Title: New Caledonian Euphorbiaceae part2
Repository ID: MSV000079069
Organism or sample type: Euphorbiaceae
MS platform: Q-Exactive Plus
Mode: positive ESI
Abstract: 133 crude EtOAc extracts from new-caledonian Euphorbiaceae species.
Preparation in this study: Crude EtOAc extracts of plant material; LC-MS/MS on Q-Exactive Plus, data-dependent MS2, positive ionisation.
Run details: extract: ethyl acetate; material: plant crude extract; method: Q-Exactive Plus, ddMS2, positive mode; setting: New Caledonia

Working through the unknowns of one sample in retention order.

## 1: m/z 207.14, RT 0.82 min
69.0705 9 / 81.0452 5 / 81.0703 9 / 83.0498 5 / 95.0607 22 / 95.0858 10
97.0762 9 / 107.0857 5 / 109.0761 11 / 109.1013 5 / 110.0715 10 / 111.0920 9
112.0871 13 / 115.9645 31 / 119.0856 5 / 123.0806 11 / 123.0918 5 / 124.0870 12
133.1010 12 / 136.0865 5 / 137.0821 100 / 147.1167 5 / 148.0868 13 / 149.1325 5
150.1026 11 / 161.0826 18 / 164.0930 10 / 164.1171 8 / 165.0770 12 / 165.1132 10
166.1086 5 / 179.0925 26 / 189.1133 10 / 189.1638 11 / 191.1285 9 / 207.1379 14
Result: Small ions: 149.1325 C11H17+, 123.0806 C8H11O+, 107.0857 C8H11+, 95.0858 C7H11+, 81.0703 C6H9+.

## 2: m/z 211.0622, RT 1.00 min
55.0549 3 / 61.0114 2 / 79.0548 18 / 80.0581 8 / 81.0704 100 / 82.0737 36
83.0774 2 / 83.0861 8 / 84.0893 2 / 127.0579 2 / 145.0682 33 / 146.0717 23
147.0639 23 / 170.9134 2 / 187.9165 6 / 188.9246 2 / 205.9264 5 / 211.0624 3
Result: Small ions: 146.0717 C8H8N3+, 83.0861 C6H11+, 81.0704 C6H9+, 79.0548 C6H7+.

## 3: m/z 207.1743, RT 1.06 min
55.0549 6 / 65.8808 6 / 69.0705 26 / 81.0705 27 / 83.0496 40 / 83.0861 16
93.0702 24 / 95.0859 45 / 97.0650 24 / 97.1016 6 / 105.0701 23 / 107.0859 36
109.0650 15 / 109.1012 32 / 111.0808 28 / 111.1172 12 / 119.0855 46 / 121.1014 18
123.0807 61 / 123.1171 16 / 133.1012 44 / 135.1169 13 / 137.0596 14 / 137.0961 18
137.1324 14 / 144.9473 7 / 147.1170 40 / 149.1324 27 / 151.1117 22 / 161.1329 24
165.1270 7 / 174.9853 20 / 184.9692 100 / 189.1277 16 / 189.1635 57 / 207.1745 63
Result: Small ions: 161.1329 C12H17+, 151.1117 C10H15O+, 149.1324 C11H17+, 147.1170 C11H15+, 137.1324 C10H17+, 137.0961 C9H13O+, 123.1171 C9H15+, 123.0807 C8H11O+, 119.0855 C9H11+, 111.1172 C8H15+, 111.0808 C7H11O+, 109.1012 C8H13+, 109.0650 C7H9O+, 107.0859 C8H11+, 105.0701 C8H9+, 97.1016 C7H13+, 97.0650 C6H9O+, 95.0859 C7H11+, 93.0702 C7H9+, 83.0861 C6H11+, 83.0496 C5H7O+.

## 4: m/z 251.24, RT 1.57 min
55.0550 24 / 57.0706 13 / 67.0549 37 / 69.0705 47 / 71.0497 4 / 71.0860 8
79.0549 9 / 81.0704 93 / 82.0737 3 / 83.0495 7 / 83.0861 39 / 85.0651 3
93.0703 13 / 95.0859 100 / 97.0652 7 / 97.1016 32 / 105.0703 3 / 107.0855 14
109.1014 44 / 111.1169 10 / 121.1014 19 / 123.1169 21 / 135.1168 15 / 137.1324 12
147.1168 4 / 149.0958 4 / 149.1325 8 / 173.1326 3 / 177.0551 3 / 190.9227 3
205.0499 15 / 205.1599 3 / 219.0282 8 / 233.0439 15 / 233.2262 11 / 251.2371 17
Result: Unassigned.

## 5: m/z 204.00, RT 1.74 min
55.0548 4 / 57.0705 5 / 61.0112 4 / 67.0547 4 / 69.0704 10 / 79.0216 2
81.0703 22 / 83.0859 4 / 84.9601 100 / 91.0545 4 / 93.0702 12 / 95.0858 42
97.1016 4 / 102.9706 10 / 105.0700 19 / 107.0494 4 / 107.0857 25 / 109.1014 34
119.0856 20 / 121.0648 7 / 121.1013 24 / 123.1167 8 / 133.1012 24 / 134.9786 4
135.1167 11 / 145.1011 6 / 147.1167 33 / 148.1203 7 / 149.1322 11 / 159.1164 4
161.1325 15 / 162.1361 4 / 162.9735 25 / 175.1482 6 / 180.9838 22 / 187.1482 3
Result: Reads as calcium adduct ion (CaC5H10NO3S+). Confidence 0.53.

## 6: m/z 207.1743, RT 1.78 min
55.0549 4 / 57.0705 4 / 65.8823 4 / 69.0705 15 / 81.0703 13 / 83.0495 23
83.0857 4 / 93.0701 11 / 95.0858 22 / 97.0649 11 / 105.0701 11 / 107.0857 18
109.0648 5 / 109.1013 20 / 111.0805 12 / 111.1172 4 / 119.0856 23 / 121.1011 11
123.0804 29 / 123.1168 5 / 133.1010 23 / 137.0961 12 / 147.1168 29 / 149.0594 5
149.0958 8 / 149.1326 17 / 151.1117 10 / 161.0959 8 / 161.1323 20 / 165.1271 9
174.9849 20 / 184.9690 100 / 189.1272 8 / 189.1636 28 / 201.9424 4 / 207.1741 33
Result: Small ions: 161.1323 C12H17+, 151.1117 C10H15O+, 149.1326 C11H17+, 147.1168 C11H15+, 137.0961 C9H13O+, 123.0804 C8H11O+, 119.0856 C9H11+, 111.0805 C7H11O+, 109.1013 C8H13+, 107.0857 C8H11+, 105.0701 C8H9+, 97.0649 C6H9O+, 95.0858 C7H11+, 93.0701 C7H9+, 83.0495 C5H7O+, 81.0703 C6H9+.

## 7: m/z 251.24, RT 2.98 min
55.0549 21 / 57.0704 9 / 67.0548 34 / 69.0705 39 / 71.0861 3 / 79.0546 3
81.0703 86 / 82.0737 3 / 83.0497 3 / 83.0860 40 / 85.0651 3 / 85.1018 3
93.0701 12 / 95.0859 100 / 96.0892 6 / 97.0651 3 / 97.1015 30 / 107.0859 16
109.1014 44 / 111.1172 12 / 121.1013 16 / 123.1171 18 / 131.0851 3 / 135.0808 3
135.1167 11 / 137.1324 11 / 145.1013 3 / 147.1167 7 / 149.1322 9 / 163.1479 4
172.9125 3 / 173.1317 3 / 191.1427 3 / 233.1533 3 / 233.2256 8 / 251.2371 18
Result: Unknown.

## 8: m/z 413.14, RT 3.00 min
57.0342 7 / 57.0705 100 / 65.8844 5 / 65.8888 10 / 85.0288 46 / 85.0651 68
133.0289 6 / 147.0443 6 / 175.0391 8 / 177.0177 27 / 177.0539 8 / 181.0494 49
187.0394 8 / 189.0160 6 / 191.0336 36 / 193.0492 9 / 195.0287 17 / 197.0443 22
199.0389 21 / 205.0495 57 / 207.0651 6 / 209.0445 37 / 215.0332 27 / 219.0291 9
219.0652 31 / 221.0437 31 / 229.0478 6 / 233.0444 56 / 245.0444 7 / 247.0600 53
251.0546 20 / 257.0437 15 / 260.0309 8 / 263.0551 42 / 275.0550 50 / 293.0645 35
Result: Small ions: 85.0651 C5H9O+, 85.0288 C4H5O2+.

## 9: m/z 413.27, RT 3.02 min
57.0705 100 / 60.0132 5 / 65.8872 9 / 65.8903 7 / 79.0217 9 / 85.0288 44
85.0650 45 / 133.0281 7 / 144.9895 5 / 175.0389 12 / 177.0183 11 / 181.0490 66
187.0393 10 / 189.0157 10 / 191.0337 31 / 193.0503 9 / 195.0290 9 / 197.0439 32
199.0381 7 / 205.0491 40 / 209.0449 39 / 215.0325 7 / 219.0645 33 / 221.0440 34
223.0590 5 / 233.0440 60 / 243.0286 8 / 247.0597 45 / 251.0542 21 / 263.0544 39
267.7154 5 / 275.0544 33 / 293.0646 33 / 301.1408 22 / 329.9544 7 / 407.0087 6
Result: Small ions: 85.0650 C5H9O+, 85.0288 C4H5O2+.

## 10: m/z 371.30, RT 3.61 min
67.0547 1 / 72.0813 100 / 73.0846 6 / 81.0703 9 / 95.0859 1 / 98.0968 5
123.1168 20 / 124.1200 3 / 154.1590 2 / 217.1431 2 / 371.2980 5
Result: Small ions: 123.1168 C9H15+, 98.0968 C6H12N+, 81.0703 C6H9+, 72.0813 C4H10N+.

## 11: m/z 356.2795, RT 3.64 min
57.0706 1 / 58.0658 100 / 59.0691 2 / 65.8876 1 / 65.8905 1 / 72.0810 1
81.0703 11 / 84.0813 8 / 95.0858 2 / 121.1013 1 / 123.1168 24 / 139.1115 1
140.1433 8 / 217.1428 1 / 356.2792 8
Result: Small ions: 140.1433 C9H18N+, 123.1168 C9H15+, 84.0813 C5H10N+, 81.0703 C6H9+.

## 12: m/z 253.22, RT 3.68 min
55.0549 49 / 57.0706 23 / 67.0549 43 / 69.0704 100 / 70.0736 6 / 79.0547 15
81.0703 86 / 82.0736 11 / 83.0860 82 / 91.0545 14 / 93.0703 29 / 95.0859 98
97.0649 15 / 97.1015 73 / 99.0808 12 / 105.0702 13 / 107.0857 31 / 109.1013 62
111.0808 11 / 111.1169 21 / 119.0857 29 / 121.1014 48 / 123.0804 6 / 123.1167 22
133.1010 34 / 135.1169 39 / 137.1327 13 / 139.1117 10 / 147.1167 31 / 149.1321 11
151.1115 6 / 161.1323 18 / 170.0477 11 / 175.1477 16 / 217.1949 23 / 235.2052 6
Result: No annotation.

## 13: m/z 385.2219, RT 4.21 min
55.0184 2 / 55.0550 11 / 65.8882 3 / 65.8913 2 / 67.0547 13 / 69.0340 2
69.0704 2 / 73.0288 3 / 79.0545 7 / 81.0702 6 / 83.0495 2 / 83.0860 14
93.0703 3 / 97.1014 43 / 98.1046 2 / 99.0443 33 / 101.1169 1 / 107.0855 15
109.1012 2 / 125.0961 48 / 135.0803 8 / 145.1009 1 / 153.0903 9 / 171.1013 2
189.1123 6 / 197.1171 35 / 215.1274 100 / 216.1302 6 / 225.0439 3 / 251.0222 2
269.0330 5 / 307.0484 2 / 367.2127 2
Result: Small ions: 135.0803 C9H11O+, 125.0961 C8H13O+, 107.0855 C8H11+, 99.0443 C5H7O2+, 97.1014 C7H13+, 83.0860 C6H11+, 81.0702 C6H9+, 79.0545 C6H7+, 67.0547 C5H7+.

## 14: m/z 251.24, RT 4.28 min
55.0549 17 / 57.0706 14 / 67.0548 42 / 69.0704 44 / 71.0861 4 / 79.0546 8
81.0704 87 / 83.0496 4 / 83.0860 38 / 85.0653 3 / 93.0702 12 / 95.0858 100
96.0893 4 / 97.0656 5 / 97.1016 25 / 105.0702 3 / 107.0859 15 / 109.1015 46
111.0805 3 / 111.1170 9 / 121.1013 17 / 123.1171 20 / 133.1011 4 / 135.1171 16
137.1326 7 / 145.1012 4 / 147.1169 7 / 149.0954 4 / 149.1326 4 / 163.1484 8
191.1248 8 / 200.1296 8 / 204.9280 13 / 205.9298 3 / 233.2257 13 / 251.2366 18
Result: No annotation.

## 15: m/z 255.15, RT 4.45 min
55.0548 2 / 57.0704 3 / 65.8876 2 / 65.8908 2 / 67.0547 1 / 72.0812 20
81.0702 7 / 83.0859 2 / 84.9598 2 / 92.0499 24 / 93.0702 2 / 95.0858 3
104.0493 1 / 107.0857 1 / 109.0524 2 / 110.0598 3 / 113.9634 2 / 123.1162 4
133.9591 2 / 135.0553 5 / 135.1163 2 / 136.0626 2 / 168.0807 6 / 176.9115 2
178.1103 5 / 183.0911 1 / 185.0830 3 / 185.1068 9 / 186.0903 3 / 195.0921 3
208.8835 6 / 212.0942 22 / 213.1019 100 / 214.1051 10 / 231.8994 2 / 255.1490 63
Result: Small ions: 92.0499 C6H6N+, 81.0702 C6H9+, 72.0812 C4H10N+.

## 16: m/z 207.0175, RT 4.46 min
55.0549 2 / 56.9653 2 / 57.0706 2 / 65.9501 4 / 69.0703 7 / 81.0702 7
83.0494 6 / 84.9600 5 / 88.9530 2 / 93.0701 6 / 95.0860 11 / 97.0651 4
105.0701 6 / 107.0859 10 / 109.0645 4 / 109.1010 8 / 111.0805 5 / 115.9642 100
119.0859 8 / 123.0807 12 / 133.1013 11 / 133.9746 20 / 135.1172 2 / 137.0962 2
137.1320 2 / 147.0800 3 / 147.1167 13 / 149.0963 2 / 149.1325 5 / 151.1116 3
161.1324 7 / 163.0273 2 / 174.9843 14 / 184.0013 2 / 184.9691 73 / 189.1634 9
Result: Unassigned.
